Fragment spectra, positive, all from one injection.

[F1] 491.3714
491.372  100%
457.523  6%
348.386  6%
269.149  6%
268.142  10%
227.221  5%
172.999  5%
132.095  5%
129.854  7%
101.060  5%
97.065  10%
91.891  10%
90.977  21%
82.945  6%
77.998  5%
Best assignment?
Low-mass fragments fit 101.060 C5H9O2+, 97.065 C6H9O+. Formula: undetermined. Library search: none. Elutes at 7.0 min.

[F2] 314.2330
314.233  12% = precursor
297.124  5%
287.140  7%
269.129  6%
255.113  6%
227.118  11%
150.063  5%
149.060  100% = C9H9O2+ (C8H23NO2 lost)
105.034  12% = C7H5O+
85.029  28% = C4H5O2+
60.081  4%
Which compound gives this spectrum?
Composition C17H32NO4+; not identified further. Class: Fatty Acyls. A better scan would help confirm this. Confidence 0.98. Elutes at 3.8 min.

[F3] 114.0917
114.092  100% = precursor
97.065  8% = C6H9O+ (NH3 lost)
96.081  17% = C6H10N+ (H2O lost)
90.948  9%
86.060  5% = C4H8NO+ (C2H4 lost)
85.076  6%
79.055  5% = C6H7+ (H2O + NH3 lost)
72.937  35%
72.081  66% = C4H10N+ (C2H2O lost)
70.066  15% = C4H8N+ (C2H4O lost)
69.070  7% = C5H9+ (CH3NO lost)
69.045  7%
68.050  6% = C4H6N+ (C2H6O lost)
67.030  6%
58.066  5% = C3H8N+ (C3H4O lost)
57.034  4% = C3H5O+ (C3H7N lost)
55.935  5%
55.055  12% = C4H7+ (C2H5NO lost)
Identity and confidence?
Likely formula C6H11NO ([M+H]+, ion C6H12NO+). Confidence 0.84. Elutes at 2.3 min.
Possible structures for C6H11NO [M+H]+ (probability): 0.08 3-iminohexan-2-one, CCCC(=N)C(C)=O | 0.05 2-Acetylpyrrolidine, CC(=O)C1CCCN1 | 0.03 5-iminohexan-2-one, CC(=N)CCC(C)=O | 0.84 none of these

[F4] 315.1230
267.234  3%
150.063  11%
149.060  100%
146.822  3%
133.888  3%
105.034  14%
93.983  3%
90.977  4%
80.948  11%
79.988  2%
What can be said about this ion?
Ranked ion formulas (unconfirmed): C18H19O5+ (45% of fragment height). The first would be C18H18O5 as [M+H]+. Under C18H19O5+: fragments: 149.060 C9H9O2+, 105.034 C7H5O+. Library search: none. Elutes at 6.9 min.

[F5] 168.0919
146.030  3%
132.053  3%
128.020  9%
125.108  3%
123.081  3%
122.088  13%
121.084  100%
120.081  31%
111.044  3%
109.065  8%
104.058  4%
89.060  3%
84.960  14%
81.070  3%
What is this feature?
Formula: undetermined. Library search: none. Elutes at 0.6 min.

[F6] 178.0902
178.087  3%
160.076  2%
147.044  5%
135.092  3%
131.975  5%
119.049  11%
115.095  7%
114.092  100% = C6H12NO+ (CH4OS lost)
108.048  8% = C3H10NOS+ (C4H6O lost)
91.054  3%
90.037  5% = C3H8NS+ (C4H8O2 lost)
73.029  12% = C3H5O2+ (C4H11NS lost)
58.066  6% = C3H8N+ (C4H8O2S lost)
Identity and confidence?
Tentative composition C7H16NO2S+. The call may need more than this one scan. Confidence 0.80. Elutes at 0.6 min.

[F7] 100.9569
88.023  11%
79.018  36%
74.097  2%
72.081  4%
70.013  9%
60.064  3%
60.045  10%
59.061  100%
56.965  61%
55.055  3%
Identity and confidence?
Formula: undetermined. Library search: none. Elutes at 8.4 min.

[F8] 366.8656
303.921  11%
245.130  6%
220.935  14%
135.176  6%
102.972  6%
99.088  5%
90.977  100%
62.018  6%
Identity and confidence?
Likely inorganic or metal-containing ion. Confidence 0.80. Elutes at 8.5 min.

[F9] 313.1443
279.233  4%
238.242  2%
211.834  2%
182.811  2%
178.959  3%
176.064  2%
149.060  100% = C9H9O2+ (C10H12O2 lost)
149.024  12% = C8H5O3+ (C11H16O lost)
105.034  15% = C7H5O+
100.906  2%
91.892  3%
91.054  28% = C7H7+
90.977  8%
90.055  2%
85.065  2%
81.070  3%
64.978  5%
57.070  2%
Annotation?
Likely formula C19H20O4 ([M+H]+, ion C19H21O4+). Confidence 0.74. Elutes at 5.8 min.

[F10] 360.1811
177.202  4%
164.079  11%
163.075  100% = C10H11O2+ (C10H15NO3 lost)
105.034  35% = C7H5O+
97.131  3%
72.969  3%
64.960  3%
54.058  3%
Best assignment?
Likely Di(propylene glycol) dibenzoate, CC(COCC(C)OC(=O)c1ccccc1)OC(=O)c1ccccc1 or a close isomer (C20H22O5, [M+NH4]+). Class: Benzene and substituted derivatives. Confidence 0.82. Elutes at 9.9 min.
Possible structures for C20H22O5 [M+NH4]+ (probability): 0.31 Di(propylene glycol) dibenzoate, CC(COCC(C)OC(=O)c1ccccc1)OC(=O)c1ccccc1 | 0.14 2-(2-benzoyloxypropoxy)propyl benzoate, CC(COC(=O)c1ccccc1)OCC(C)OC(=O)c1ccccc1 | 0.06 2-(1-benzoyloxypropan-2-yloxy)propyl benzoate, CC(COC(=O)c1ccccc1)OC(C)COC(=O)c1ccccc1 | 0.04 3-(3-benzoyloxypropoxy)propyl benzoate, O=C(OCCCOCCCOC(=O)c1ccccc1)c1ccccc1 | 0.45 none of these

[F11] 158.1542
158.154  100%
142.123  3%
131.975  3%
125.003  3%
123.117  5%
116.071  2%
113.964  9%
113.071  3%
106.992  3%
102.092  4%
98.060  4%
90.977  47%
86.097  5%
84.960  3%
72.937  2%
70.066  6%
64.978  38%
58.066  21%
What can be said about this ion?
Tentative composition C9H20NO+. Elutes at 0.3 min.

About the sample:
Organism: Homo sapiens
MS platform: Q Exactive
Sample metadata: material: serum
Title: U19 T1000 Serum Untargeted Metabolomics
Tags: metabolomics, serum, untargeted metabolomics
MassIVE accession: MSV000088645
